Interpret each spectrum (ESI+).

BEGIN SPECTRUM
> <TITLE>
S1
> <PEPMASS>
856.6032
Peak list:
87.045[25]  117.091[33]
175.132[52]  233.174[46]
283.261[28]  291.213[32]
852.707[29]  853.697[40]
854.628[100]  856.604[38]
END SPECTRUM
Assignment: Small ions: 117.091 C6H13O2+. No formula scored well. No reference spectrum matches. RT = 10.6 min

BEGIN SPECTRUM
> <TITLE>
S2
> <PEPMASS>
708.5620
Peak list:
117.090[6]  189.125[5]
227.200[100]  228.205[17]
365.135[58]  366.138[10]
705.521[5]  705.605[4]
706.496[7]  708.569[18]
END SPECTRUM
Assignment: Likely formula C38H74O10 ([M+NH4]+, ion C38H78NO10+). Confidence 0.71. RT = 10.6 min.
Ranked candidates for C38H74O10 [M+NH4]+: 49% CCCCCCCCCCCC(=O)OCCOCCOCCOCCOCCOCCOCCOC(=O)CCCCCCCCCCC; 51% not listed
Fragment ions: 227.200 C14H27O2+; 117.090 C6H13O2+

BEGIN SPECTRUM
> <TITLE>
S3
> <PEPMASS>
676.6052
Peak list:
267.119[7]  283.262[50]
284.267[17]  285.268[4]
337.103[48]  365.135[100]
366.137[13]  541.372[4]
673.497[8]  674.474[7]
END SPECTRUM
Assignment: Tentative composition C39H82NO7+. RT = 10.6 min

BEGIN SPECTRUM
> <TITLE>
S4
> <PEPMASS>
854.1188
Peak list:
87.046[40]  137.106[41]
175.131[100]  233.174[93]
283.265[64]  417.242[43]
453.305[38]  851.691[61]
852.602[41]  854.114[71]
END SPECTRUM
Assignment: Tentative composition C24H39N7O19P3S+. Confidence 0.72. RT = 10.6 min.
Ranked candidates for C24H38N7O19P3S [M+H]+: 30% Malonyl-CoA, CC(C)(COP(=O)(O)OP(=O)(O)OCC1OC(n2cnc3c(N)ncnc32)C(O)C1OP(=O)(O)O)C(O)C(=O)NCCC(=O)NCCSC(=O)CC(=O)O; 70% not listed
Fragment ions: 854.114 C24H39N7O19P3S+ precursor; 453.305 C21H39N7O4+•; 233.174 C12H25O4+; 137.106 C8H13N2+

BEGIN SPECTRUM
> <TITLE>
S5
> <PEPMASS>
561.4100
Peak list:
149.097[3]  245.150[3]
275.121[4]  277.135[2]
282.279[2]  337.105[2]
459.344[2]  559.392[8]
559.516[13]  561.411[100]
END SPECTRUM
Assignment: Tentative composition C34H57O6+. A better scan would help confirm this. RT = 10.6 min

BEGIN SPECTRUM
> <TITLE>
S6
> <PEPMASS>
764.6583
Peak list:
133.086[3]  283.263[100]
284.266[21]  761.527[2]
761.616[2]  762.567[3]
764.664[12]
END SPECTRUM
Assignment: Tentatively CCCCCCCCCCCCCCCC(=O)OCCOCCOCCOCCOCCOCCOCCOCCCCCCCCCCCCC or a related isomer (C43H86O9, [M+NH4]+). Confidence 0.52. RT = 10.6 min.
Ranked candidates for C43H86O9 [M+NH4]+: 52% CCCCCCCCCCCCCCCC(=O)OCCOCCOCCOCCOCCOCCOCCOCCCCCCCCCCCCC; 48% not listed
Fragment ions: 764.664 C43H90NO9+ precursor; 283.263 C18H35O2+

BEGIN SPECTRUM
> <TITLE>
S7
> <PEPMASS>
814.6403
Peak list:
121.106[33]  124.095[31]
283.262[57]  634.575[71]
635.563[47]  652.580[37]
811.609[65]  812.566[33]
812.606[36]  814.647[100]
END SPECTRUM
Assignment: Probably HexCer 40:2;O4, C46H87NO10, as [M+H]+. A better scan would help confirm this. Confidence 0.70. RT = 10.6 min.
Fragment ions: 814.647 C46H88NO10+ precursor; 652.580 C44H76O3+•; 635.563 C43H73NO2+•; 634.575 C40H76NO4+; 283.262 C18H35O2+

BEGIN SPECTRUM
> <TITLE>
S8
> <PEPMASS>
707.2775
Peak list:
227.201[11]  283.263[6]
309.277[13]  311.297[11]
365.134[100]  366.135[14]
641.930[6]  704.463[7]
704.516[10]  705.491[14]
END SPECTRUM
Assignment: Tentative composition C40H44NaO10+. A better scan would help confirm this. Confidence 0.73. RT = 10.7 min.
Fragment ions: 365.134 C20H22NaO5+; 227.201 C14H27O2+

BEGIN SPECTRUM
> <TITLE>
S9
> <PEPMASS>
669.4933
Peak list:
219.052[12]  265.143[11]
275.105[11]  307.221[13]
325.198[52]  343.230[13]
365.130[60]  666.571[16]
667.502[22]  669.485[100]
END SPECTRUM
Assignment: No formula scored well. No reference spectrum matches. RT = 10.7 min

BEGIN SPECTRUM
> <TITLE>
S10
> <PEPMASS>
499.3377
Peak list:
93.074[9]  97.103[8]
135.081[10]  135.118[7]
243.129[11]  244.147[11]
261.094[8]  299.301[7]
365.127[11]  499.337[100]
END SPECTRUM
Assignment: Tentative composition C29H48NaO5+. Another ion of the same compound would help confirm this. RT = 10.7 min

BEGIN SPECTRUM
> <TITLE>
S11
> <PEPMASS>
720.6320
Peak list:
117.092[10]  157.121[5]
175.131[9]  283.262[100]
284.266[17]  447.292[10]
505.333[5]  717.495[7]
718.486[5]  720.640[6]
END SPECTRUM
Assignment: Tentatively CCCCCCCCCCCCCCCC(=O)OCCOCCOCCOCCOCCOCCOCCCCCCCCCCCCC or a related isomer (C41H82O8, [M+NH4]+). A better scan would help confirm this. Confidence 0.59. RT = 10.7 min.
Ranked candidates for C41H82O8 [M+NH4]+: 59% CCCCCCCCCCCCCCCC(=O)OCCOCCOCCOCCOCCOCCOCCCCCCCCCCCCC; 41% not listed
Fragment ions: 720.640 C41H86NO8+ precursor; 283.262 C18H35O2+

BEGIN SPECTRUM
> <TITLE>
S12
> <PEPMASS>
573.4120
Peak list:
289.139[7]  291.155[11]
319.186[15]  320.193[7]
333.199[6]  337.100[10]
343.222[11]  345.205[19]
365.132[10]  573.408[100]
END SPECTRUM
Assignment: Tentative composition C33H58NaO6+. A better scan would help confirm this. RT = 10.7 min

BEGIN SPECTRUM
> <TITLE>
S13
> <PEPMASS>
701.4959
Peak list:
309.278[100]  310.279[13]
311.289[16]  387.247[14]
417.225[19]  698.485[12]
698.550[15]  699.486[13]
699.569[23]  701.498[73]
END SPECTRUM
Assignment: Tentative composition C42H69O8+. A better scan would help confirm this. Confidence 0.76. RT = 10.7 min.
Fragment ions: 701.498 C42H69O8+ precursor; 417.225 C24H33O6+; 309.278 C20H37O2+

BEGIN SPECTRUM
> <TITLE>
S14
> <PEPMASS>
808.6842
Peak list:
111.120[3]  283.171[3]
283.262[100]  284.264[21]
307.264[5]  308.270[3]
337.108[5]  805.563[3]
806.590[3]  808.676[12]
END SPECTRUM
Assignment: Tentatively CCCCCCCCCCCCCCCC(=O)OCCOCCOCCOCCOCCOCCOCCOCCOCCCCCCCCCCCCC or a related isomer (C45H90O10, [M+NH4]+). A better scan would help confirm this. Confidence 0.70. RT = 10.7 min.
Ranked candidates for C45H90O10 [M+NH4]+: 70% CCCCCCCCCCCCCCCC(=O)OCCOCCOCCOCCOCCOCCOCCOCCOCCCCCCCCCCCCC; 30% not listed
Fragment ions: 808.676 C45H94NO10+ precursor; 283.262 C18H35O2+

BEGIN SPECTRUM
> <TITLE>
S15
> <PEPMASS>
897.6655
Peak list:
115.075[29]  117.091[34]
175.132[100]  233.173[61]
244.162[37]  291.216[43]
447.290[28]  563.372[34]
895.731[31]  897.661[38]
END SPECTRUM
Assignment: Small ions: 117.091 C6H13O2+, 115.075 C6H11O2+. No formula scored well. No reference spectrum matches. RT = 10.7 min

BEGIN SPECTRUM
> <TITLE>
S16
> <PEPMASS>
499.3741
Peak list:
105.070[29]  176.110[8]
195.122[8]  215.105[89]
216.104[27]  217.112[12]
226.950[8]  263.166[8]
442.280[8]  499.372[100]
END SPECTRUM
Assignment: Tentative composition C30H52NaO4+. Confidence 0.69. RT = 10.8 min.
Fragment ions: 499.372 C30H52NaO4+ precursor; 215.105 C12H16NaO2+; 105.070 C8H9+

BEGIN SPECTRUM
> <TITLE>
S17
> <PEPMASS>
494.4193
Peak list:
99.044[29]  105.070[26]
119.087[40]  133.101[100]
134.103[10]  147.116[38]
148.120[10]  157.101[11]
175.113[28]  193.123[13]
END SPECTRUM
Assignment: Likely formula C30H52O4 ([M+NH4]+, ion C30H56NO4+). Confidence 0.77. RT = 10.8 min.
Fragment ions: 157.101 C12H13+; 147.116 C11H15+; 133.101 C10H13+; 105.070 C8H9+; 99.044 C5H7O2+

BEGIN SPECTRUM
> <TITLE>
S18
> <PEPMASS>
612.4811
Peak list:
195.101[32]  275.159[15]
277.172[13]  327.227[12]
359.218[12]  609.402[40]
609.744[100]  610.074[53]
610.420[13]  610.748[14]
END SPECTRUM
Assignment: No formula scored well. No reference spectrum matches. RT = 10.8 min

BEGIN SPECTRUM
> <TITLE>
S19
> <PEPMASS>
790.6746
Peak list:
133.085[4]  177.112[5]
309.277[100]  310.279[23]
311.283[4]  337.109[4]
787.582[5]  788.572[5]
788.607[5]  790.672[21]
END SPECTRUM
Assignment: Likely formula C45H88O9 ([M+NH4]+, ion C45H92NO9+). Confidence 0.76. RT = 10.8 min.
Ranked candidates for C45H88O9 [M+NH4]+: 20% CCCCCCCCC=CCCCCCCCC(=O)OCCOCCOCCOCCOCCOCCOCCOCCCCCCCCCCCCC (in silico); 80% not listed
Fragment ions: 790.672 C45H92NO9+ precursor; 309.277 C20H37O2+

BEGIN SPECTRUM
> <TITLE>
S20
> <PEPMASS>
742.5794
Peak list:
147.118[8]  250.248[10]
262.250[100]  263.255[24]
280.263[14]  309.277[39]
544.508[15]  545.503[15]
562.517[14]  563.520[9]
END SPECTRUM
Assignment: The ion is C42H80NO9+. A better scan would help confirm this. RT = 10.8 min

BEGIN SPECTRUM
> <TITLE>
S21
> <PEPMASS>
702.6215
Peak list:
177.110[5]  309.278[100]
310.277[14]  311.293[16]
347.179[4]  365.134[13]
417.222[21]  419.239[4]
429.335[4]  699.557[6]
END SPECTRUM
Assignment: Tentative composition C41H84NO7+. Confidence 0.55. RT = 10.8 min.
Fragment ions: 311.293 C20H39O2+; 309.278 C20H37O2+

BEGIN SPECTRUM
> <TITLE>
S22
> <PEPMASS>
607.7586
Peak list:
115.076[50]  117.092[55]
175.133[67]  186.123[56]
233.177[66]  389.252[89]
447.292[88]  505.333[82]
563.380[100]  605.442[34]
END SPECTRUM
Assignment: Small ions: 115.076 C6H11O2+. No formula scored well. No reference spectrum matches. RT = 10.8 min

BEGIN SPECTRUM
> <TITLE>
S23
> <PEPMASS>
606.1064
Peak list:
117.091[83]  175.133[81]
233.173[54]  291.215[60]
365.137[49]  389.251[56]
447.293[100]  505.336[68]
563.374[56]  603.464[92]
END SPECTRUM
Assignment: Small ions: 117.091 C6H13O2+. No formula scored well. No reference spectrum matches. RT = 10.8 min

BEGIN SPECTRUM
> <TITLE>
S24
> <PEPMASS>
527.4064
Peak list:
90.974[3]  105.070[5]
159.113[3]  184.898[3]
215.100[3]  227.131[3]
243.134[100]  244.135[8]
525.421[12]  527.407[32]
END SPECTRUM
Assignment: Tentative composition C32H56NaO4+. Confidence 0.54. RT = 10.9 min.
Fragment ions: 527.407 C32H56NaO4+ precursor; 243.134 C14H20NaO2+; 105.070 C8H9+

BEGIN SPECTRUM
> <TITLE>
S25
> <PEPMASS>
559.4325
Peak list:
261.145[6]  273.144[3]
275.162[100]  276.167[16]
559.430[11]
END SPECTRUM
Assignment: Tentative composition C33H60NaO5+. Confidence 0.77. RT = 10.9 min.
Fragment ions: 559.430 C33H60NaO5+ precursor; 275.162 C15H24NaO3+; 261.145 C14H22NaO3+

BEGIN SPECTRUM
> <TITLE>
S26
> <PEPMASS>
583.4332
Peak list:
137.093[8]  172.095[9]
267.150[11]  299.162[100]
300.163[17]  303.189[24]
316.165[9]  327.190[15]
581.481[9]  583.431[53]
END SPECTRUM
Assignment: Tentative composition C37H59O5+. A better scan would help confirm this. RT = 10.9 min

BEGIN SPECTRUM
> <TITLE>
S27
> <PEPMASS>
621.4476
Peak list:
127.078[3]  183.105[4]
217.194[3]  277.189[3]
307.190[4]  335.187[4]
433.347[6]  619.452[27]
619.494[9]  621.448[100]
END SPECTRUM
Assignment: Tentative composition C38H62NaO5+. Another ion of the same compound would help confirm this. RT = 10.9 min

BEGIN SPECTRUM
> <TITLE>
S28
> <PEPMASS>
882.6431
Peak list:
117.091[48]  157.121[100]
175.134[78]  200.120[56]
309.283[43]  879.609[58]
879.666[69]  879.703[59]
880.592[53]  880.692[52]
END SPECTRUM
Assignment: Small ions: 117.091 C6H13O2+. No formula scored well. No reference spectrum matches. RT = 10.9 min

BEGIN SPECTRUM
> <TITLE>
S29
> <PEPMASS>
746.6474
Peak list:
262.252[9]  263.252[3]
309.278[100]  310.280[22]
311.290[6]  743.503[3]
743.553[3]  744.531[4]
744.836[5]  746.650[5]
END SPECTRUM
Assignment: Tentative composition C43H88NO8+. Another ion of the same compound would help confirm this. Confidence 0.52. RT = 11.0 min.
Fragment ions: 746.650 C43H88NO8+ precursor; 309.278 C20H37O2+; 262.252 C18H32N+

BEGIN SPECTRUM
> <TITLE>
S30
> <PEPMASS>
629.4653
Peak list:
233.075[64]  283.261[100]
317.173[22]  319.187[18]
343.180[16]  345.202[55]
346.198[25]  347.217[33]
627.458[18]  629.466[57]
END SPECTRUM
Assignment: No formula scored well. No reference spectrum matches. RT = 11.0 min

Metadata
Organism: Homo sapiens
Instrument: maXis
Study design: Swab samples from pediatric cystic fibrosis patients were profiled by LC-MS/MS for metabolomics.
Clinical group: pediatric cystic fibrosis
Method: maXis LC-MS/MS
Dataset: Pediatric CF samples
